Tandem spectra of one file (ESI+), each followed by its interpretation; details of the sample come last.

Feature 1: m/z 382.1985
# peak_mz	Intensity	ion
86.0978	35.3	C5H12N+
91.0540	2.8
110.0692	3.9
119.0487	3.1
123.0479	4.0
128.1075	12.1	C7H14NO+
129.1033	9.1	C6H13N2O+
136.0764	23.2	C8H10NO+
147.0430	3.6
165.0545	17.1	C9H9O3+
173.1292	100.0	C8H17N2O2+
174.1317	9.2
182.0828	6.1	C9H12NO3+
183.1127	2.9
201.1232	3.8
Call: C18H28N3O6+; most likely C18H27N3O6 as [M+H]+. No structure assigned. Estimated probability 1.00. It comes off at 2.6 min.
Candidates for C18H27N3O6 [M+H]+, with the chance of each: Ser-Leu-Tyr, CC(C)CC(NC(=O)C(N)CO)C(=O)NC(Cc1ccc(O)cc1)C(=O)O, p=6% | Ser-Ile-Tyr, CCC(C)C(NC(=O)C(N)CO)C(=O)NC(Cc1ccc(O)cc1)C(=O)O, p=4% | none of these, p=90%

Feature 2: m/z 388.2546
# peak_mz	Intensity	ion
84.0813	2.2
86.0979	3.9
87.0450	4.2	C4H7O2+
89.0605	100.0	C4H9O2+
90.0632	6.2
107.0744	2.2
110.0715	4.1
129.1026	6.5
133.0865	90.2	C6H13O3+
134.0902	11.2
136.0757	2.9
157.1359	2.2
177.1125	30.9	C8H17O4+
195.1248	2.2
239.1481	2.9
240.1308	2.1
283.1740	4.3
327.1998	2.4
371.2250	13.1
Call: [M+NH4]+ of C16H34O9, probably Octaethylene glycol, OCCOCCOCCOCCOCCOCCOCCOCCO. Class: Organooxygen compounds. Estimated probability 0.88. It comes off at 2.9 min.
Candidates for C16H34O9 [M+NH4]+, with the chance of each: Octaethylene glycol, OCCOCCOCCOCCOCCOCCOCCOCCO, p=88% | none of these, p=12%

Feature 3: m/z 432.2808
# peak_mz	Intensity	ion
84.0815	4.9
86.0972	3.2
87.0450	4.6	C4H7O2+
89.0608	69.2	C4H9O2+
90.0637	2.7
120.0799	3.4
129.1032	7.2
131.0704	4.2	C6H11O3+
133.0867	100.0	C6H13O3+
134.0913	5.0
136.0769	4.3
166.0889	2.0
175.0975	3.1
177.1126	30.0	C8H17O4+
178.1159	5.8
221.1382	5.7
239.1519	2.8
283.1755	3.7
327.1990	3.5
371.2267	4.1
415.2535	11.3	C18H39O10+ (loss of NH3)
416.2574	4.3
Call: [M+NH4]+ of C18H38O10, probably Nonaethylene glycol, OCCOCCOCCOCCOCCOCCOCCOCCOCCO. Estimated probability 0.86. It comes off at 3.0 min.
Candidates for C18H38O10 [M+NH4]+, with the chance of each: Nonaethylene glycol, OCCOCCOCCOCCOCCOCCOCCOCCOCCO, p=86% | none of these, p=14%

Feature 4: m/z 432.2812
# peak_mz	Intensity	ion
70.0655	14.0	C4H8N+
84.0804	20.6	C5H10N+
86.1001	15.8
89.0606	78.1	C4H9O2+
103.0399	11.8	C4H7O3+
110.0718	10.2
113.0726	7.9
116.0709	7.8	C5H10NO2+
120.0829	8.3
129.1024	22.2
133.0868	100.0	C6H13O3+
134.0903	7.4
136.0765	26.0	C8H10NO+
166.0886	7.7
173.1294	8.4
177.1140	24.4
178.1358	7.4
193.0848	8.7
200.1430	9.0
201.1249	7.9
243.1482	7.3
411.2275	7.1
Call: Ion formula probably C18H42NO10+. A better scan would help confirm this. Estimated probability 0.78. It comes off at 3.0 min.

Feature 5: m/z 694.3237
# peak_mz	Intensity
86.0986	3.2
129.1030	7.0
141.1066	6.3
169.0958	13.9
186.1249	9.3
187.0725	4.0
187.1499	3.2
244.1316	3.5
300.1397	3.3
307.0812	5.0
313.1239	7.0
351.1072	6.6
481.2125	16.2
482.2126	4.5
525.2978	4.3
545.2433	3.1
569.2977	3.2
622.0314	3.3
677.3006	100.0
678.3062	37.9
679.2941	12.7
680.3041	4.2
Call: Neutral losses: NH3 to 677.3006. Fragments with one fitting formula: 129.1030 C6H13N2O+. Tentative formulas, best first: C39H44N5O7+ 0.20; C37H43F3N5O5+ 0.09. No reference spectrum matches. It comes off at 3.2 min.

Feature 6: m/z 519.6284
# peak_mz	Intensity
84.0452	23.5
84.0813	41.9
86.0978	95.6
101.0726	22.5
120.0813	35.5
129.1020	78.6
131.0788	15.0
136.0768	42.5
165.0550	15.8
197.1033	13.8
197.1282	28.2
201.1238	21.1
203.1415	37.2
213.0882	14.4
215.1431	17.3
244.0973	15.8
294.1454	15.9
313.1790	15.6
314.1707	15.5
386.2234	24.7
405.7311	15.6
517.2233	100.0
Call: Fragments with one fitting formula: 136.0768 C8H10NO+, 120.0813 C8H10N+, 84.0813 C5H10N+, 84.0452 C4H6NO+. Possible markers: 136.0768 (tyrosine immonium), 120.0813 (phenylalanine immonium), 84.0813 (lysine or pipecolate immonium). No formula scored well. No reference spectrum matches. It comes off at 3.2 min.

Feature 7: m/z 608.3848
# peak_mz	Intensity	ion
86.0981	19.5
89.0602	56.6	C4H9O2+
103.0393	7.7	C4H7O3+
120.0811	14.8
129.1020	10.7
133.0868	100.0	C6H13O3+
175.0964	12.0	C8H15O4+
177.1113	23.5
182.0794	10.9
183.1139	8.4
200.1394	10.3
205.0962	12.8
215.1400	10.7
217.1171	8.1
221.1428	10.7	C13H19NO2+•
237.1269	8.6
239.1524	9.4
251.1083	10.7	C17H15O2+
276.1348	9.3
362.1421	11.6
591.3636	16.9	C26H55O14+ (loss of NH3)
592.3743	15.2
Call: [M+NH4]+ of C26H54O14, probably HO-PEG13-OH, OCCOCCOCCOCCOCCOCCOCCOCCOCCOCCOCCOCCOCCO. Estimated probability 0.88. It comes off at 3.5 min.
Candidates for C26H54O14 [M+NH4]+, with the chance of each: HO-PEG13-OH, OCCOCCOCCOCCOCCOCCOCCOCCOCCOCCOCCOCCOCCO, p=88% | none of these, p=12%

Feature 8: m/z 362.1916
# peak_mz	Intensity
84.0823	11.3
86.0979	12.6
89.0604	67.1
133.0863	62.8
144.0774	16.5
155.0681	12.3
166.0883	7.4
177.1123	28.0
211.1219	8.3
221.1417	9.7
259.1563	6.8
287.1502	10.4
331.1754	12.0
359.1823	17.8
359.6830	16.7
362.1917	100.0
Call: Fragments with one fitting formula: 144.0774 C5H10N3O2+, 89.0604 C4H9O2+. Possible markers: 89.0604 (polyethylene glycol unit). No formula scored well. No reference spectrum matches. It comes off at 3.6 min.

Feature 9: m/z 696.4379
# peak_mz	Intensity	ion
87.0454	6.4	C4H7O2+
89.0609	47.0	C4H9O2+
120.0819	2.9
129.1029	3.3
131.0720	6.6
133.0864	100.0	C6H13O3+
134.0897	5.9
136.0760	2.4
175.0974	5.0	C8H15O4+
176.0977	2.0
177.1129	42.9	C8H17O4+
178.1177	2.0
221.1365	9.7
265.1664	5.6	C12H25O6+
309.1933	3.0
353.2109	3.5
679.4090	23.5
680.4156	7.6
696.4346	10.5	C30H66NO16+ precursor
Call: [M+NH4]+ of C30H62O16, probably HO-PEG15-OH, OCCOCCOCCOCCOCCOCCOCCOCCOCCOCCOCCOCCOCCOCCOCCO. Estimated probability 0.74. It comes off at 3.6 min.
Candidates for C30H62O16 [M+NH4]+, with the chance of each: HO-PEG15-OH, OCCOCCOCCOCCOCCOCCOCCOCCOCCOCCOCCOCCOCCOCCOCCO, p=74% | none of these, p=26%

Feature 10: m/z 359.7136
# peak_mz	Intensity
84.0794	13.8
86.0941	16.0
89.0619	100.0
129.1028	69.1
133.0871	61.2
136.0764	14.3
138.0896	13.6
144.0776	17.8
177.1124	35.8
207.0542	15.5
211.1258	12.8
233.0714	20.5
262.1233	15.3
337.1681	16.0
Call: Fragments with one fitting formula: 136.0764 C8H10NO+, 133.0871 C6H13O3+, 129.1028 C6H13N2O+. Possible markers: 133.0871 (polyethylene glycol unit). No formula scored well. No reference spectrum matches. It comes off at 3.6 min.

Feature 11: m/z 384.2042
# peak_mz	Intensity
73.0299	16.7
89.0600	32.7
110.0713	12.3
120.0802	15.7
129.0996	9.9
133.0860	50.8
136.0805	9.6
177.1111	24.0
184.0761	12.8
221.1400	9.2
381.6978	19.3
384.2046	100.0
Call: Fragments with one fitting formula: 110.0713 C5H8N3+, 89.0600 C4H9O2+. Possible markers: 110.0713 (histidine immonium), 89.0600 (polyethylene glycol unit). No formula scored well. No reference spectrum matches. It comes off at 3.7 min.

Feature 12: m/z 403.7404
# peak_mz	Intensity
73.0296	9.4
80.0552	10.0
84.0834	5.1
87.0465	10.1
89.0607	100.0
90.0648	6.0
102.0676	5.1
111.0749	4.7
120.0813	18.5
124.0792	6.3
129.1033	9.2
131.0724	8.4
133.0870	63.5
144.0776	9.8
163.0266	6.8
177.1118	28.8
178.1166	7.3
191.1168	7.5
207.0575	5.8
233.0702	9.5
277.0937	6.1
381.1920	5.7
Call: Fragments with one fitting formula: 133.0870 C6H13O3+, 129.1033 C6H13N2O+, 120.0813 C8H10N+, 89.0607 C4H9O2+. Possible markers: 133.0870 (polyethylene glycol unit), 120.0813 (phenylalanine immonium), 89.0607 (polyethylene glycol unit). No formula scored well. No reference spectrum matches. It comes off at 3.7 min.

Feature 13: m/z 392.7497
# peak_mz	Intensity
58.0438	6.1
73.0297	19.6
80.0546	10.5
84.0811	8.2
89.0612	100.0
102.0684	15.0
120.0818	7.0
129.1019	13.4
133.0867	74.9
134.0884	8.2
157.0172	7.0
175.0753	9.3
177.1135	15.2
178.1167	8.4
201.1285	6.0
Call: Fragments with one fitting formula: 133.0867 C6H13O3+, 120.0818 C8H10N+, 84.0811 C5H10N+. Possible markers: 133.0867 (polyethylene glycol unit). No formula scored well. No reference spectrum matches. It comes off at 3.7 min.

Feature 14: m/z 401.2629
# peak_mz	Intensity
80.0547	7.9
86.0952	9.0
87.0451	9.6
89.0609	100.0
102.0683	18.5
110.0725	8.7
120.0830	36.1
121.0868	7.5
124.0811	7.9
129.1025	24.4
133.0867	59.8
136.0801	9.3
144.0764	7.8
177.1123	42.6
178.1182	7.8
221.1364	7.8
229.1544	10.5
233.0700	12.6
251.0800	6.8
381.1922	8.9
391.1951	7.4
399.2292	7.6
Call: Fragments with one fitting formula: 133.0867 C6H13O3+, 89.0609 C4H9O2+, 87.0451 C4H7O2+. Possible markers: 133.0867 (polyethylene glycol unit), 89.0609 (polyethylene glycol unit). No formula scored well. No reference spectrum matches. It comes off at 3.7 min.

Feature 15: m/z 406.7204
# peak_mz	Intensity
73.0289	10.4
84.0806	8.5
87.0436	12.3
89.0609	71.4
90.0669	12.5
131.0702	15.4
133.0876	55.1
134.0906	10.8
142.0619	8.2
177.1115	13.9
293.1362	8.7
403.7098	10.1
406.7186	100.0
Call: Fragments with one fitting formula: 89.0609 C4H9O2+, 87.0436 C4H7O2+, 84.0806 C5H10N+, 73.0289 C3H5O2+. Possible markers: 89.0609 (polyethylene glycol unit). No formula scored well. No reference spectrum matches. It comes off at 3.7 min.

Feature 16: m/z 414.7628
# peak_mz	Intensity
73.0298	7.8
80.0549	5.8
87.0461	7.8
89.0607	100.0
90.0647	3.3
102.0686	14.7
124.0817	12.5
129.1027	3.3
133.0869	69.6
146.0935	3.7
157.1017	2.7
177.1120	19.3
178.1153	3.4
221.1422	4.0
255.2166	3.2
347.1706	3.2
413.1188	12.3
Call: Fragments with one fitting formula: 133.0869 C6H13O3+, 89.0607 C4H9O2+. Possible markers: 133.0869 (polyethylene glycol unit), 89.0607 (polyethylene glycol unit). No formula scored well. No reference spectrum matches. It comes off at 3.8 min.

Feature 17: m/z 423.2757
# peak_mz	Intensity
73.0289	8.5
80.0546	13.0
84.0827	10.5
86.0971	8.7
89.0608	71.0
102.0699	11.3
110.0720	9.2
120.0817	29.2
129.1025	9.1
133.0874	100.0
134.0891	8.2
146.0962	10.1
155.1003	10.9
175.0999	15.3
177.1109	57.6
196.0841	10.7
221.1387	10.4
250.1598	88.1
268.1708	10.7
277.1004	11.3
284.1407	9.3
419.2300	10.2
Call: Ion formula probably C25H35N4O2+. This ion alone may not settle the call. It comes off at 3.8 min.

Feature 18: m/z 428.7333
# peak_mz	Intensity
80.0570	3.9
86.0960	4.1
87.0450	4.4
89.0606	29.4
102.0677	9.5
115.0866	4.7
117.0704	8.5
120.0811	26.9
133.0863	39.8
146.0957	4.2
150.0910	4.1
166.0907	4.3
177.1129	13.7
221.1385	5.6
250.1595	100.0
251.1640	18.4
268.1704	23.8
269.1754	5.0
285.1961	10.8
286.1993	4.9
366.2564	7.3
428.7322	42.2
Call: Fragments with one fitting formula: 120.0811 C8H10N+, 117.0704 C9H9+, 89.0606 C4H9O2+. Possible markers: 120.0811 (phenylalanine immonium), 89.0606 (polyethylene glycol unit). No formula scored well. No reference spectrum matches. It comes off at 3.8 min.

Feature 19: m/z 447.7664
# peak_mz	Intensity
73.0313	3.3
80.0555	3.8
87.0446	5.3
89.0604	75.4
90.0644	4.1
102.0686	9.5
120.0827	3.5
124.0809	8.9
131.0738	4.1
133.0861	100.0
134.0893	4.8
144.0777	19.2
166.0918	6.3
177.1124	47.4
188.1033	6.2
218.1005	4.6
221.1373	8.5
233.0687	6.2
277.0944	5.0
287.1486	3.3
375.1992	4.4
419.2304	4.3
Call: Fragments with one fitting formula: 89.0604 C4H9O2+, 87.0446 C4H7O2+. Possible markers: 89.0604 (polyethylene glycol unit). No formula scored well. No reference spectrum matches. It comes off at 3.8 min.

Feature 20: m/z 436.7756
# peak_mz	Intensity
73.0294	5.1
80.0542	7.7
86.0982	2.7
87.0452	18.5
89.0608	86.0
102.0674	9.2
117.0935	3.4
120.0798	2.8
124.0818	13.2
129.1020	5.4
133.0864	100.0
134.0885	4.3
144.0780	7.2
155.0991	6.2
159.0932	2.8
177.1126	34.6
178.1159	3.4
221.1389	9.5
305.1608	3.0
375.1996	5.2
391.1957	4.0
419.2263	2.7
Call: Fragments with one fitting formula: 89.0608 C4H9O2+, 87.0452 C4H7O2+, 73.0294 C3H5O2+. Possible markers: 89.0608 (polyethylene glycol unit). No formula scored well. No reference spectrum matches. It comes off at 3.8 min.

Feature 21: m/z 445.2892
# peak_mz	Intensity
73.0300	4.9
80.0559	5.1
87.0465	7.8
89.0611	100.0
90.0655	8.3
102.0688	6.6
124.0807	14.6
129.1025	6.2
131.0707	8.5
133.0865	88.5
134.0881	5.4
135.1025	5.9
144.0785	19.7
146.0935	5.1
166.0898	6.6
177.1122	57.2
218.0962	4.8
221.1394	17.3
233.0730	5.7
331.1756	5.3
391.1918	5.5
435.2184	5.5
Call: Fragments with one fitting formula: 135.1025 C6H15O3+, 133.0865 C6H13O3+. Possible markers: 133.0865 (polyethylene glycol unit). No formula scored well. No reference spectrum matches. It comes off at 3.8 min.

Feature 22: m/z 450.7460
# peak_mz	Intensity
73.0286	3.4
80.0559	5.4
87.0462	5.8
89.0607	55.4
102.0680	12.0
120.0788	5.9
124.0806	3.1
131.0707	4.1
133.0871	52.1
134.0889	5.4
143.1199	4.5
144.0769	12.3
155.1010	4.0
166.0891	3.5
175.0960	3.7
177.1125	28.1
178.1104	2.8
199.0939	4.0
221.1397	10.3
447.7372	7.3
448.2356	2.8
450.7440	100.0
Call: Fragments with one fitting formula: 144.0769 C5H10N3O2+, 133.0871 C6H13O3+, 89.0607 C4H9O2+, 73.0286 C3H5O2+. Possible markers: 133.0871 (polyethylene glycol unit), 89.0607 (polyethylene glycol unit). No formula scored well. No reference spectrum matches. It comes off at 3.8 min.

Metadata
Organism: Homo sapiens
Acquired on: maXis
Preparation in this study: Feces extracted in 50% MeOH with sulfamethazine, diluted 10x, C18 reversed-phase UHPLC on a Bruker maXis Impact QTOF.
Method: C18 RP-UHPLC, Bruker maXis Impact
Treatment: with buffer
Material: feces
Extract: 50% methanol
Clinical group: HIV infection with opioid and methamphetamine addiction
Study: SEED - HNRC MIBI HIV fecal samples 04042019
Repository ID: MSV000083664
